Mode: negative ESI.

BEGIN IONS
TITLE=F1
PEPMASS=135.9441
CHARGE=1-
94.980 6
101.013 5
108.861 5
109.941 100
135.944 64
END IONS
Reads as inorganic or metal-containing ion. Observed at 686 s. Energy setting: 35.

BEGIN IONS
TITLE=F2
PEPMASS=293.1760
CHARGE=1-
50.026 8
71.013 13 C3H3O2-
96.959 12
143.070 11
192.115 15
193.159 11 C13H21O-
220.147 42
221.155 100 C14H21O2- (loss of C3H4O2)
236.105 82
END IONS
[M-H]- of C17H26O4; a weak lead is CC(C)(C)C1=CC(O)(CCC(=O)O)C=C(C(C)(C)C)C1=O or something close to it. Observed at 705 s. Energy setting: 35.
Chance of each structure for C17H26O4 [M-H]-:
CC(C)(C)C1=CC(O)(CCC(=O)O)C=C(C(C)(C)C)C1=O, p=34%
2-(3,5-ditert-butyl-4-hydroxyphenoxy)propanoic acid, CC(Oc1cc(C(C)(C)C)c(O)c(C(C)(C)C)c1)C(=O)O, p=10%
not listed, p=56%

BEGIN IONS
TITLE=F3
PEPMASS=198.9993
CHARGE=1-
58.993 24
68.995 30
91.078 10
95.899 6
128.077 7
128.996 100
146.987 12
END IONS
Ranked ion formulas (unconfirmed): C4H8O7P- 0.25. The spectrum may be mixed. Observed at 656 s. Energy setting: 35.

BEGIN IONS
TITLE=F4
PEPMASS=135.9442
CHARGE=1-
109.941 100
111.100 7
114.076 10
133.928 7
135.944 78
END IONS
Reads as inorganic or metal-containing ion. Observed at 801 s. Energy setting: 35.

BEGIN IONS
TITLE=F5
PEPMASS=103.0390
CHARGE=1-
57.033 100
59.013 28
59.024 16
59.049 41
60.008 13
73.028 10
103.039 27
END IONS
Ranked ion formulas (unconfirmed): C4H7O3- 0.81. If C4H7O3-: fragments: 73.028 C3H5O2-, 59.049 C3H7O-, 59.013 C2H3O2-, 57.033 C3H5O-. Mass differences fit CH2O to 73.028, CO2 to 59.049, CH2O2 to 57.033. Observed at 850 s. Energy setting: 35.

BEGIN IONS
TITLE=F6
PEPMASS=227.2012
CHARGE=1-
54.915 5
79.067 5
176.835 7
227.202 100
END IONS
Ion formula probably C14H27O2-. The spectrum may be mixed. Observed at 613 s. Energy setting: 35.

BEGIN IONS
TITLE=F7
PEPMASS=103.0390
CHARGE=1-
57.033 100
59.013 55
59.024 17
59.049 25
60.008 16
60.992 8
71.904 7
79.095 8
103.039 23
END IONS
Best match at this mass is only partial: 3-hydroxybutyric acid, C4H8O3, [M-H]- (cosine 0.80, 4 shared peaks). Ranked ion formulas (unconfirmed): C4H7O3- 0.79. If C4H7O3-: peaks explained: 60.992 CHO3-, 59.049 C3H7O-, 59.013 C2H3O2-, 57.033 C3H5O-. Mass differences fit CO2 to 59.049, CH2O2 to 57.033. Observed at 596 s. Energy setting: 35.

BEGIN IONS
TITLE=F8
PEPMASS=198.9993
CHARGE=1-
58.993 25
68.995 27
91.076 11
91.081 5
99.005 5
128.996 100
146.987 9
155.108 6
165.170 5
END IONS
Ranked ion formulas (unconfirmed): C4H8O7P- 0.08. The spectrum may be mixed. Observed at 625 s. Energy setting: 35.

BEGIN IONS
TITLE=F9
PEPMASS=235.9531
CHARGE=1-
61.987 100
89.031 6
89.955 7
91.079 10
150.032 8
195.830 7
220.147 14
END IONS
Ranked ion formulas (unconfirmed): C7H4Cl2NO4- 0.22. Observed at 811 s. Energy setting: 35.

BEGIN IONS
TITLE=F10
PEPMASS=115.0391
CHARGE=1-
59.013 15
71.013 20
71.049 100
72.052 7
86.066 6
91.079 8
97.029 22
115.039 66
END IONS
Ranked ion formulas (unconfirmed): C5H7O3- 0.90. The first would be C5H8O3 as [M-H]-. If C5H7O3-: fragments: 97.029 C5H5O2-, 71.049 C4H7O-, 71.013 C3H3O2-, 59.013 C2H3O2-. Mass differences fit CO2 to 71.049. The spectrum may be mixed. Observed at 852 s. Energy setting: 35.

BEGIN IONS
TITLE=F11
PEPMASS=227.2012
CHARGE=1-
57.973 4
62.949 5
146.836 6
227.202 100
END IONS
Ion formula probably C14H27O2-. The spectrum may be mixed. Observed at 787 s. Energy setting: 35.

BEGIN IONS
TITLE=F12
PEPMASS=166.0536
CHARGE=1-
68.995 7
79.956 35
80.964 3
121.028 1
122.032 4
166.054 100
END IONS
Ranked ion formulas (unconfirmed): C5H12NO3S- 0.55. The first would be C5H13NO3S as [M-H]-. Observed at 796 s. Energy setting: 35.

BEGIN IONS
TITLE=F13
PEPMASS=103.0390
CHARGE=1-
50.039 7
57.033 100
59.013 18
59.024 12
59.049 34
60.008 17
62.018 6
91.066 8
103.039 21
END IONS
Ranked ion formulas (unconfirmed): C4H7O3- 0.78. If C4H7O3-: assigned ions: 59.049 C3H7O-, 59.013 C2H3O2-, 57.033 C3H5O-. Mass differences fit CO2 to 59.049, CH2O2 to 57.033. Observed at 674 s. Energy setting: 35.

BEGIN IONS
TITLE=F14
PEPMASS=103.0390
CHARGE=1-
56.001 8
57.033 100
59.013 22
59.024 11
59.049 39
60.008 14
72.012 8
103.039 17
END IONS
Ranked ion formulas (unconfirmed): C4H7O3- 0.73. If C4H7O3-: fragment formulas: 59.049 C3H7O-, 59.013 C2H3O2-, 57.033 C3H5O-. Mass differences fit CO2 to 59.049, CH2O2 to 57.033. Observed at 698 s. Energy setting: 35.

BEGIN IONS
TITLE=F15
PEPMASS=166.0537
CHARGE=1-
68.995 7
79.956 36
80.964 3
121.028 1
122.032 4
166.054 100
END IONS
Ranked ion formulas (unconfirmed): C5H12NO3S- 0.54. The first would be C5H13NO3S as [M-H]-. Observed at 847 s. Energy setting: 35.

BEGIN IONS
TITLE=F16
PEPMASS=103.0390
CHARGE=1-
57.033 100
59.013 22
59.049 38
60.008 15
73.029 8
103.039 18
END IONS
Ranked ion formulas (unconfirmed): C4H7O3- 0.75. If C4H7O3-: peaks explained: 73.029 C3H5O2-, 59.049 C3H7O-, 59.013 C2H3O2-, 57.033 C3H5O-. Mass differences fit CO2 to 59.049, CH2O2 to 57.033. Observed at 721 s. Energy setting: 35.

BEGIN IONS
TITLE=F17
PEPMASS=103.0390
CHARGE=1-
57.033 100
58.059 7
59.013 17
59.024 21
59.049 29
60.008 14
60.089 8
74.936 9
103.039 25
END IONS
Ranked ion formulas (unconfirmed): C4H7O3- 0.78. If C4H7O3-: main product ions: 59.049 C3H7O-, 59.013 C2H3O2-, 57.033 C3H5O-. Mass differences fit CO2 to 59.049, CH2O2 to 57.033. Observed at 779 s. Energy setting: 35.

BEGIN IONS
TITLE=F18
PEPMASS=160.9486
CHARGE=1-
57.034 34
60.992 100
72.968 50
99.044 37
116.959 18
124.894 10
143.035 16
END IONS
Mass differences fit CO2 to 116.959. Observed at 854 s. Energy setting: 35.

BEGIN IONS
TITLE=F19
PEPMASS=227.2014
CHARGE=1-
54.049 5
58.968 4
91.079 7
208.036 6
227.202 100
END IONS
Ion formula probably C14H27O2-. The spectrum may be mixed. Observed at 637 s. Energy setting: 35.

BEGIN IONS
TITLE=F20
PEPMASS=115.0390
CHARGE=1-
55.929 7
59.013 18 C2H3O2- (loss of C3H4O)
71.013 16 C3H3O2- (loss of C2H4O)
71.049 100 C4H7O- (loss of CO2)
91.076 16
91.080 10
97.028 29 C5H5O2- (loss of H2O)
107.092 8
115.039 65 C5H7O3- precursor
END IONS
C5H7O3-; most likely C5H8O3 as [M-H]-. No structure assigned. Observed at 780 s. Energy setting: 35.
Chance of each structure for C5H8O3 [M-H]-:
5-oxopentanoate, O=CCCCC(=O)O, p=18%
Levulinic acid, CC(=O)CCC(=O)O, p=7%
4-hydroxypent-2-enoic acid, CC(O)C=CC(=O)O, p=6%
2-Methylacetoacetic acid, CC(=O)C(C)C(=O)O, p=4%
5-hydroxypent-4-enoic acid, O=C(O)CCC=CO (in silico), p=3%
not listed, p=62%

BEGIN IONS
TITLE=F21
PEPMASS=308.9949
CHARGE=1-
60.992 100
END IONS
Ranked ion formulas (unconfirmed): C9H11O8P2- 0.46. Observed at 734 s. Energy setting: 35.

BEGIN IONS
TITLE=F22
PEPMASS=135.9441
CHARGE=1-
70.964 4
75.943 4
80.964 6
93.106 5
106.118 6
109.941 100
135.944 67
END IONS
Reads as inorganic or metal-containing ion. Observed at 826 s. Energy setting: 35.

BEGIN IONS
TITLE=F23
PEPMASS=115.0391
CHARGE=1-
59.012 21 C2H3O2- (loss of C3H4O)
71.013 25 C3H3O2- (loss of C2H4O)
71.049 100 C4H7O- (loss of CO2)
91.078 14
97.028 19 C5H5O2- (loss of H2O)
115.039 74 C5H7O3- precursor
END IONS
C5H7O3-; most likely C5H8O3 as [M-H]-. No structure assigned. Observed at 647 s. Energy setting: 35.
Chance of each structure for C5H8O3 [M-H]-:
5-oxopentanoate, O=CCCCC(=O)O, p=18%
Levulinic acid, CC(=O)CCC(=O)O, p=7%
4-hydroxypent-2-enoic acid, CC(O)C=CC(=O)O, p=6%
2-Methylacetoacetic acid, CC(=O)C(C)C(=O)O, p=4%
5-hydroxypent-4-enoic acid, O=C(O)CCC=CO (in silico), p=3%
not listed, p=62%

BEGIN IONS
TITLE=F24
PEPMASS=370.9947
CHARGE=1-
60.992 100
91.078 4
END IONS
Ranked ion formulas (unconfirmed): C10H13O11P2- 0.30. Observed at 603 s. Energy setting: 35.

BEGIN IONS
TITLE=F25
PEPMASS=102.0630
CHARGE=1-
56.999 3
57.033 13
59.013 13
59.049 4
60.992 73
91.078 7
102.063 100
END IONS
Unknown. Observed at 589 s. Energy setting: 35.

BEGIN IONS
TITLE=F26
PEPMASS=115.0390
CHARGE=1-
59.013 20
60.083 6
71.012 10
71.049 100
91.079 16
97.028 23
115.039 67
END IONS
Ranked ion formulas (unconfirmed): C5H7O3- 0.92. The first would be C5H8O3 as [M-H]-. If C5H7O3-: assigned ions: 97.028 C5H5O2-, 71.049 C4H7O-, 71.012 C3H3O2-, 59.013 C2H3O2-. Mass differences fit CO2 to 71.049. The spectrum may be mixed. Observed at 756 s. Energy setting: 35.

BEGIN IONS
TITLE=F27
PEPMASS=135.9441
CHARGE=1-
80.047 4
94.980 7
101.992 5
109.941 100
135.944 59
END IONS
Reads as inorganic or metal-containing ion. Observed at 620 s. Energy setting: 35.

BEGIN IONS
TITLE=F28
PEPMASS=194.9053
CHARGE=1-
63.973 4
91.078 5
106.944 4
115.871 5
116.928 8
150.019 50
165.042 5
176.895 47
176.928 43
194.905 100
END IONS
Reads as inorganic or metal-containing ion. This scan alone may not settle the call. The spectrum may be mixed. Observed at 674 s. Energy setting: 35.

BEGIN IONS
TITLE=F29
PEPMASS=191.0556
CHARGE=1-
80.972 5
85.028 14 C4H5O2-
87.008 32 C3H3O3-
111.008 25 C5H3O3- (loss of C2H8O3)
111.044 22 C6H7O2- (loss of CH4O4)
129.055 23 C6H9O3- (loss of CH2O3)
137.052 5
155.034 41 C7H7O4- (loss of 2 H2O)
173.045 100 C7H9O5- (loss of H2O)
180.162 5
END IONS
Ion formula probably C7H11O6-. Observed at 690 s. Energy setting: 35.

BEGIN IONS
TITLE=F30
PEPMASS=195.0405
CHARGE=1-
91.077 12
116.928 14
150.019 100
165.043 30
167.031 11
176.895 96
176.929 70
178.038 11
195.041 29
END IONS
Ion formula probably C8H7N2O4-. The spectrum may be mixed. Observed at 732 s. Energy setting: 35.

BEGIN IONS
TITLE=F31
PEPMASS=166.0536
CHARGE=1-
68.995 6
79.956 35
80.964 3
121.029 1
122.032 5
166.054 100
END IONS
Ranked ion formulas (unconfirmed): C5H12NO3S- 0.55. The first would be C5H13NO3S as [M-H]-. Observed at 734 s. Energy setting: 35.

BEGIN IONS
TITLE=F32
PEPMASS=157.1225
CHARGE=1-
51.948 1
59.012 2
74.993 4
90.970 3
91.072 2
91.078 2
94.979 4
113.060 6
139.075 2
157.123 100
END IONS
Ion formula probably C9H17O2-. Observed at 676 s. Energy setting: 35.

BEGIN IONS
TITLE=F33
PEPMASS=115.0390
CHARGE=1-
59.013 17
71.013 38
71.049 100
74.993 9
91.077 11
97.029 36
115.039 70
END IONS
Ranked ion formulas (unconfirmed): C5H7O3- 0.93. The first would be C5H8O3 as [M-H]-. If C5H7O3-: assigned ions: 97.029 C5H5O2-, 71.049 C4H7O-, 71.013 C3H3O2-, 59.013 C2H3O2-. Mass differences fit H2O to 97.029, CO2 to 71.049. The spectrum may be mixed. Observed at 623 s. Energy setting: 35.

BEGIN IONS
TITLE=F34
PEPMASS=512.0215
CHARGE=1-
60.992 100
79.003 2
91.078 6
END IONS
Ranked ion formulas (unconfirmed): C12H20NO17P2- 0.36; C19H15NO14P- 0.09. Small ions: 91.078 C4H11O2-. Observed at 680 s. Energy setting: 35.

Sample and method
Source: Mus musculus
Mass spectrometer: Thermo Q Exactive Orbitrap
Study design: Primary NK cells from human blood and mouse spleen were profiled by metabolomics either freshly isolated or after 3 days of IL-2/IL-15 culture. The design compares naive and cytokine-activated NK cells.
Treatment: IL-2 and IL-15 stimulation
Material: primary NK cells from spleen
Data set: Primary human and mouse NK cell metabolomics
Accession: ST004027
